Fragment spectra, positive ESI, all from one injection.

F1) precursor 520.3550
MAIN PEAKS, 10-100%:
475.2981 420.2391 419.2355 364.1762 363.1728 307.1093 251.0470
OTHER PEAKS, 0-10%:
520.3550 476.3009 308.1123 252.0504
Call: Tentatively bis(2,4-ditert-butylphenyl) ethyl phosphate, CCOP(=O)(Oc1ccc(C(C)(C)C)cc1C(C)(C)C)Oc1ccc(C(C)(C)C)cc1C(C)(C)C (C30H47O4P, [M+NH4]+). (p = 0.67). Elutes at 2.4 min.
Peak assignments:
251.0470: C12H12O4P+
307.1093: C16H20O4P+
363.1728: C20H28O4P+
419.2355: C24H36O4P+
475.2981: C28H44O4P+
520.3550: C30H51NO4P+ precursor
Chance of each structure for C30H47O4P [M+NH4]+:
67% bis(2,4-ditert-butylphenyl) ethyl phosphate, CCOP(=O)(Oc1ccc(C(C)(C)C)cc1C(C)(C)C)Oc1ccc(C(C)(C)C)cc1C(C)(C)C
33% something else

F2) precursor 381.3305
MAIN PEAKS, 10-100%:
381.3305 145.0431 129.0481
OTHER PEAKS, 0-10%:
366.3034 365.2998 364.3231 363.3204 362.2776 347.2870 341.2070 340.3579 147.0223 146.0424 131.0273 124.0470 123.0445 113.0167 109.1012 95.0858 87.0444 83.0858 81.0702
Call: Mass differences fit H2O to 363.3204. Small ions: 95.0858 C7H11+, 87.0444 C4H7O2+, 81.0702 C6H9+. Formula: undetermined. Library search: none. Elutes at 2.3 min.

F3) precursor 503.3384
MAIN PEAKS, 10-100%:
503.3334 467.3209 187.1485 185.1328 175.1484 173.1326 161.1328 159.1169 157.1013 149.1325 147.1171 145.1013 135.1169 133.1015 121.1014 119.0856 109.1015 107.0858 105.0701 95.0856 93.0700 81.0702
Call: Tentatively ilexgeninA, CC1CCC2(C(=O)O)CCC3(C)C(=CCC4C5(C)CCC(O)C(C)(C(=O)O)C5CCC43C)C2C1(C)O or a related isomer (C30H46O6, [M+H]+). Class: Prenol lipids. (p = 0.54). Elutes at 1.7 min.
Peak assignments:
81.0702: C6H9+
93.0700: C7H9+
95.0856: C7H11+
105.0701: C8H9+
107.0858: C8H11+
109.1015: C8H13+
119.0856: C9H11+
121.1014: C9H13+
133.1015: C10H13+
135.1169: C10H15+
145.1013: C11H13+
147.1171: C11H15+
149.1325: C11H17+
157.1013: C12H13+
159.1169: C12H15+
161.1328: C12H17+
173.1326: C13H17+
175.1484: C13H19+
185.1328: C14H17+
187.1485: C14H19+
503.3334: C30H47O6+ precursor

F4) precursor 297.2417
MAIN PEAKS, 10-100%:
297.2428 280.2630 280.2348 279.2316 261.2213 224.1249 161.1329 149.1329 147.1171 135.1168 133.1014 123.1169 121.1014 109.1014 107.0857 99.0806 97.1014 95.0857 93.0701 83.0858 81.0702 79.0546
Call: Composition C18H33O3+; not identified further. (p = 1.00). Elutes at 2.0 min.
Peak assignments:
79.0546: C6H7+
81.0702: C6H9+
83.0858: C6H11+
93.0701: C7H9+
95.0857: C7H11+
97.1014: C7H13+
99.0806: C6H11O+
107.0857: C8H11+
109.1014: C8H13+
121.1014: C9H13+
123.1169: C9H15+
133.1014: C10H13+
135.1168: C10H15+
147.1171: C11H15+
149.1329: C11H17+
161.1329: C12H17+
261.2213: C18H29O+
279.2316: C18H31O2+
297.2428: C18H33O3+ precursor

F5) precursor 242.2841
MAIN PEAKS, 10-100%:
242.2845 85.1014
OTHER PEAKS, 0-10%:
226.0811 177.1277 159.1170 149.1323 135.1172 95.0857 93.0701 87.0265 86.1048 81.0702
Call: Composition C16H36N+; not identified further. Class: Organonitrogen compounds. This scan alone may not settle the call. (p = 0.98). Elutes at 1.9 min.
Peak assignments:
85.1014: C6H13+
242.2845: C16H36N+ precursor

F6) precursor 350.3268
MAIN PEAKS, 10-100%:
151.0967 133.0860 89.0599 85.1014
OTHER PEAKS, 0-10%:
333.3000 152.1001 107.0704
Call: Tentatively 2-[2-(2-tridecoxyethoxy)ethoxy]ethanol, CCCCCCCCCCCCCOCCOCCOCCO or a related isomer (C19H40O4, [M+NH4]+). Class: Organooxygen compounds. (p = 0.57). Elutes at 2.6 min.
Peak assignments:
85.1014: C6H13+
151.0967: C6H15O4+
333.3000: C19H41O4+
Chance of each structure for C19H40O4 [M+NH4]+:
57% 2-[2-(2-tridecoxyethoxy)ethoxy]ethanol, CCCCCCCCCCCCCOCCOCCOCCO
7% 2-[2-[2-(11-methyldodecoxy)ethoxy]ethoxy]ethanol, CC(C)CCCCCCCCCCOCCOCCOCCO
36% something else

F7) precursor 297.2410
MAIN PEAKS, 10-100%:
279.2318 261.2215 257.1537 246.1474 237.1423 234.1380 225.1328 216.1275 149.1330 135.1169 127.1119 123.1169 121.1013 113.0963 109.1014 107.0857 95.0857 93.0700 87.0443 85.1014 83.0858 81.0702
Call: Composition C18H33O3+; not identified further. (p = 0.91). Elutes at 2.1 min.
Peak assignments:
81.0702: C6H9+
83.0858: C6H11+
85.1014: C6H13+
87.0443: C4H7O2+
93.0700: C7H9+
95.0857: C7H11+
107.0857: C8H11+
109.1014: C8H13+
113.0963: C7H13O+
121.1013: C9H13+
123.1169: C9H15+
127.1119: C8H15O+
135.1169: C10H15+
149.1330: C11H17+
261.2215: C18H29O+
279.2318: C18H31O2+

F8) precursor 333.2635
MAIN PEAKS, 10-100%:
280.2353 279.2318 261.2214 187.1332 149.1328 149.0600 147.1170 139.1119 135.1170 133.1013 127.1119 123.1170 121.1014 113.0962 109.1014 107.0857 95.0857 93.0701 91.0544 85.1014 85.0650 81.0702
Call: C18H37O5+; most likely C18H36O5 as [M+H]+. No structure assigned. Class: Fatty Acyls. (p = 0.99). Elutes at 1.8 min.
Peak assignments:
81.0702: C6H9+
85.0650: C5H9O+
85.1014: C6H13+
91.0544: C7H7+
93.0701: C7H9+
95.0857: C7H11+
107.0857: C8H11+
109.1014: C8H13+
113.0962: C7H13O+
121.1014: C9H13+
123.1170: C9H15+
127.1119: C8H15O+
133.1013: C10H13+
135.1170: C10H15+
139.1119: C9H15O+
147.1170: C11H15+
149.1328: C11H17+
187.1332: C10H19O3+
261.2214: C18H29O+
279.2318: C18H31O2+
Chance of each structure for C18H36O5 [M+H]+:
9% 9,11,12-trihydroxyoctadecanoic acid, CCCCCCC(O)C(O)CC(O)CCCCCCCC(=O)O
6% 10,11,12-trihydroxyoctadecanoic acid, CCCCCCC(O)C(O)C(O)CCCCCCCCC(=O)O
5% 9,10,12-trihydroxyoctadecanoic acid, CCCCCCC(O)CC(O)C(O)CCCCCCCC(=O)O
80% something else

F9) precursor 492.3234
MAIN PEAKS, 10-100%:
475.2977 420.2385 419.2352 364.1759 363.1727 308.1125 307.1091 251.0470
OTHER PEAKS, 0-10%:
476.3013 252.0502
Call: Tentatively bis(2,4-ditert-butylphenyl) hydrogen phosphate, CC(C)(C)c1ccc(OP(=O)(O)Oc2ccc(C(C)(C)C)cc2C(C)(C)C)c(C(C)(C)C)c1 (C28H43O4P, [M+NH4]+). Class: Organic phosphoric acids and derivatives. (p = 0.64). Elutes at 2.4 min.
Peak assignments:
251.0470: C12H12O4P+
307.1091: C16H20O4P+
363.1727: C20H28O4P+
419.2352: C24H36O4P+
475.2977: C28H44O4P+
Chance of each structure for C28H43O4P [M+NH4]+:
64% bis(2,4-ditert-butylphenyl) hydrogen phosphate, CC(C)(C)c1ccc(OP(=O)(O)Oc2ccc(C(C)(C)C)cc2C(C)(C)C)c(C(C)(C)C)c1
4% bis(2,6-ditert-butylphenyl) hydrogen phosphate, CC(C)(C)c1cccc(C(C)(C)C)c1OP(=O)(O)Oc1c(C(C)(C)C)cccc1C(C)(C)C
3% bis(3,5-ditert-butylphenyl) hydrogen phosphate, CC(C)(C)c1cc(OP(=O)(O)Oc2cc(C(C)(C)C)cc(C(C)(C)C)c2)cc(C(C)(C)C)c1
29% something else

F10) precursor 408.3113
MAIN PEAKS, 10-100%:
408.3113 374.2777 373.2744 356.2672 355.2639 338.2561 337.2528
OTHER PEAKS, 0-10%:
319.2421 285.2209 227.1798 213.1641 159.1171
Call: Tentatively 7alpha-hydroxy-3-oxo-5beta-cholan-24-oate, CC(CCC(=O)O)C1CCC2C3C(O)CC4CC(=O)CCC4(C)C3CCC12C or a related isomer (C24H38O4, [M+NH4]+). Class: Steroids and steroid derivatives. (p = 0.68). Elutes at 2.1 min.
Peak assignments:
213.1641: C16H21+
319.2421: C24H31+
337.2528: C24H33O+
355.2639: C24H35O2+
373.2744: C24H37O3+
408.3113: C24H42NO4+ precursor
Chance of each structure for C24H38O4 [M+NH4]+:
41% 7alpha-hydroxy-3-oxo-5beta-cholan-24-oate, CC(CCC(=O)O)C1CCC2C3C(O)CC4CC(=O)CCC4(C)C3CCC12C
24% 12alpha-hydroxy-3-oxo-5beta-cholan-24-oate, CC(CCC(=O)O)C1CCC2C3CCC4CC(=O)CCC4(C)C3CC(O)C12C
6% 3beta-Hydroxy-11-oxo-5beta-cholan-24-oic Acid, CC(CCC(=O)O)C1CCC2C3CCC4CC(O)CCC4(C)C3C(=O)CC12C
5% CC(CCC(=O)O)C1CCC2C3CC(=O)C4CC(O)CCC4(C)C3CCC12C
24% something else

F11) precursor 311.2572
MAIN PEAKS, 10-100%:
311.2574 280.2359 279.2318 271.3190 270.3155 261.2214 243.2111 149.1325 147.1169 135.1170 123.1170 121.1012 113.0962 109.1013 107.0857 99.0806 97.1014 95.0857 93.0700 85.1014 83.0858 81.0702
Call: Best ion formula, uncertain: C19H35O3+. (p = 0.69). Elutes at 2.3 min.
Peak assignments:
81.0702: C6H9+
83.0858: C6H11+
85.1014: C6H13+
93.0700: C7H9+
95.0857: C7H11+
97.1014: C7H13+
99.0806: C6H11O+
107.0857: C8H11+
109.1013: C8H13+
113.0962: C7H13O+
121.1012: C9H13+
123.1170: C9H15+
135.1170: C10H15+
147.1169: C11H15+
149.1325: C11H17+
243.2111: C18H27+
261.2214: C18H29O+
279.2318: C18H31O2+
311.2574: C19H35O3+ precursor

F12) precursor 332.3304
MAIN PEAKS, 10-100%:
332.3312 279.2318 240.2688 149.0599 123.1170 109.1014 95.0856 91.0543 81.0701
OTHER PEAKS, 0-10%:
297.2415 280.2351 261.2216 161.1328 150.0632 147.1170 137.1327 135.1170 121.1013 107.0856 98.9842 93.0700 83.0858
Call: Best ion formula, uncertain: C23H42N+. This scan alone may not settle the call. (p = 0.89). Elutes at 2.0 min.
Peak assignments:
81.0701: C6H9+
83.0858: C6H11+
91.0543: C7H7+
93.0700: C7H9+
95.0856: C7H11+
107.0856: C8H11+
109.1014: C8H13+
121.1013: C9H13+
123.1170: C9H15+
135.1170: C10H15+
137.1327: C10H17+
147.1170: C11H15+
161.1328: C12H17+
240.2688: C16H34N+
332.3312: C23H42N+ precursor

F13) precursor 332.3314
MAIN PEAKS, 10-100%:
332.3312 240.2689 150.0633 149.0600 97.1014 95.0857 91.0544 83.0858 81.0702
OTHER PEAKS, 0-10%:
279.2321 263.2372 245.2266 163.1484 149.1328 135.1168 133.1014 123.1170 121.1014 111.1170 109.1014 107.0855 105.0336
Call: Best ion formula, uncertain: C23H42N+. Elutes at 2.1 min.

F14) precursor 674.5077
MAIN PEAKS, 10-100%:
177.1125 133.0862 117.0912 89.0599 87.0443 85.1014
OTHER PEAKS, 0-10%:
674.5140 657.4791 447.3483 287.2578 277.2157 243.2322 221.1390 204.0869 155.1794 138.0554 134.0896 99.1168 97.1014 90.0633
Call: Tentatively CCCCCCCCCCCOCCOCCOCCOCCOCCOCCOCCOCCOCCOCCOCCO or a related isomer (C33H68O12, [M+NH4]+). Class: Organooxygen compounds. (p = 0.62). Elutes at 2.3 min.
Peak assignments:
85.1014: C6H13+
87.0443: C4H7O2+
89.0599: C4H9O2+
97.1014: C7H13+
99.1168: C7H15+
117.0912: C6H13O2+
133.0862: C6H13O3+
155.1794: C11H23+
177.1125: C8H17O4+
204.0869: C8H14NO5+
221.1390: C10H21O5+
243.2322: C15H31O2+
657.4791: C33H69O12+
674.5140: C33H72NO12+ precursor
Chance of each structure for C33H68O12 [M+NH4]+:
62% CCCCCCCCCCCOCCOCCOCCOCCOCCOCCOCCOCCOCCOCCOCCO
38% something else

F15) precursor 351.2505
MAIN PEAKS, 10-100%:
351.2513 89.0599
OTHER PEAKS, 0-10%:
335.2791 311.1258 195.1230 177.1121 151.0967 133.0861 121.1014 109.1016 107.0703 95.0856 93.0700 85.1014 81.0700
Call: C19H36NaO4+; most likely C19H36O4 as [M+Na]+. No structure assigned. (p = 0.75). Elutes at 2.2 min.
Peak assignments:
81.0700: C6H9+
85.1014: C6H13+
93.0700: C7H9+
95.0856: C7H11+
107.0703: C4H11O3+
109.1016: C8H13+
121.1014: C9H13+
151.0967: C6H15O4+
351.2513: C19H36NaO4+ precursor

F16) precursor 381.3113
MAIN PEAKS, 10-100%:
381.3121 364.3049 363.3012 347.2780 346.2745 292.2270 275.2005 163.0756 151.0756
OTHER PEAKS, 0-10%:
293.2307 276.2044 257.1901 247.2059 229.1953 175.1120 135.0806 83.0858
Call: Best ion formula, uncertain: C22H41N2O3+. (p = 0.82). Elutes at 1.7 min.
Peak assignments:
151.0756: C9H11O2+
163.0756: C10H11O2+
175.1120: C12H15O+
247.2059: C17H27O+
292.2270: C18H30NO2+
346.2745: C22H36NO2+
363.3012: C22H39N2O2+
381.3121: C22H41N2O3+ precursor

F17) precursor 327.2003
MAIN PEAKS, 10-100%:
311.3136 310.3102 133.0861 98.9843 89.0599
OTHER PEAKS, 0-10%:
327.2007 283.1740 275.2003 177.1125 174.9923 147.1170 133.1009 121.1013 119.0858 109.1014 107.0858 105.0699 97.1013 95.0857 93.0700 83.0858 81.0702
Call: Best ion formula, uncertain: C14H31O8+. Much of the strong signal is not assigned to this ion. Elutes at 2.0 min.

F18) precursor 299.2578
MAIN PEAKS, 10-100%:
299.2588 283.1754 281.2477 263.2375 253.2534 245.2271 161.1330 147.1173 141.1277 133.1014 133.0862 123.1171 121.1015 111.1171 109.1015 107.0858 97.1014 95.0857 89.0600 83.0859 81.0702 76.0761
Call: C18H35O3+; most likely C18H34O3 as [M+H]+. No structure assigned. (p = 0.79). Elutes at 2.5 min.
Peak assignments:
81.0702: C6H9+
83.0859: C6H11+
95.0857: C7H11+
97.1014: C7H13+
107.0858: C8H11+
109.1015: C8H13+
111.1171: C8H15+
121.1015: C9H13+
123.1171: C9H15+
133.1014: C10H13+
141.1277: C9H17O+
147.1173: C11H15+
161.1330: C12H17+
245.2271: C18H29+
253.2534: C17H33O+
263.2375: C18H31O+
281.2477: C18H33O2+
299.2588: C18H35O3+ precursor
Chance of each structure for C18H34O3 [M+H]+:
30% FA 18:1+1O, CCCCCCCCC1OC1CCCCCCCC(=O)O
5% 10-Oxooctadecanoic acid, CCCCCCCCC(=O)CCCCCCCCC(=O)O
4% 12-Oxooctadecanoic acid, CCCCCCC(=O)CCCCCCCCCCC(=O)O
61% something else

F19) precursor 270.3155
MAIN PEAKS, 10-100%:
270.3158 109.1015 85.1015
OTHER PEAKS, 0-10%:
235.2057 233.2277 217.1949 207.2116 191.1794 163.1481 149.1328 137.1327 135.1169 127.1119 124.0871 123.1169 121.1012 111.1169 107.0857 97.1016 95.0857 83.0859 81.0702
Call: Tentative formulas, best first: C18H40N+ 0.57. Assuming C18H40N+: fragments: 111.1169 C8H15+, 97.1016 C7H13+, 85.1015 C6H13+, 83.0859 C6H11+. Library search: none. Elutes at 2.3 min.

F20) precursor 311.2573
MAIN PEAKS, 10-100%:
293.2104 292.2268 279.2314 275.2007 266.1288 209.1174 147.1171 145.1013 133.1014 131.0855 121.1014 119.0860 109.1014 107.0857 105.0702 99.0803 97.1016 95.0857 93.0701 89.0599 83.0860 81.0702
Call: Composition C19H35O3+; not identified further. (p = 1.00). Elutes at 2.0 min.
Peak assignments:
81.0702: C6H9+
83.0860: C6H11+
93.0701: C7H9+
95.0857: C7H11+
97.1016: C7H13+
99.0803: C6H11O+
105.0702: C8H9+
107.0857: C8H11+
109.1014: C8H13+
119.0860: C9H11+
121.1014: C9H13+
131.0855: C10H11+
133.1014: C10H13+
145.1013: C11H13+
147.1171: C11H15+
279.2314: C18H31O2+

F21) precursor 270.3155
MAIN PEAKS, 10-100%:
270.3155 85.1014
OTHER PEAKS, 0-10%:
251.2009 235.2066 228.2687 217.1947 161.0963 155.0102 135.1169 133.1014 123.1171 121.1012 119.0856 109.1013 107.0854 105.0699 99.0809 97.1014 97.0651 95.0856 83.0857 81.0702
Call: Composition C18H40N+; not identified further. Elutes at 2.1 min.

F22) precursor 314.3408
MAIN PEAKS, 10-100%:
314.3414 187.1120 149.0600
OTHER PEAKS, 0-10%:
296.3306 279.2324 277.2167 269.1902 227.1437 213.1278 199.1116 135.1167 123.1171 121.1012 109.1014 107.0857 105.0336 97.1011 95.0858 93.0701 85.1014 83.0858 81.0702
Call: Small ions: 109.1014 C8H13+, 95.0858 C7H11+, 83.0858 C6H11+, 81.0702 C6H9+. Formula: undetermined. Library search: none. Elutes at 2.2 min.

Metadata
MS platform: Q Exactive
Study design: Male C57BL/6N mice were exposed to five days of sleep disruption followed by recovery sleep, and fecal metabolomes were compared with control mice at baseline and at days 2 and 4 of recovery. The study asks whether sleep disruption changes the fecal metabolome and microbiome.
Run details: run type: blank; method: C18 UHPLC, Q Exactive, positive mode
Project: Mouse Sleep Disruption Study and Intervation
Keywords: Sleep Disruption
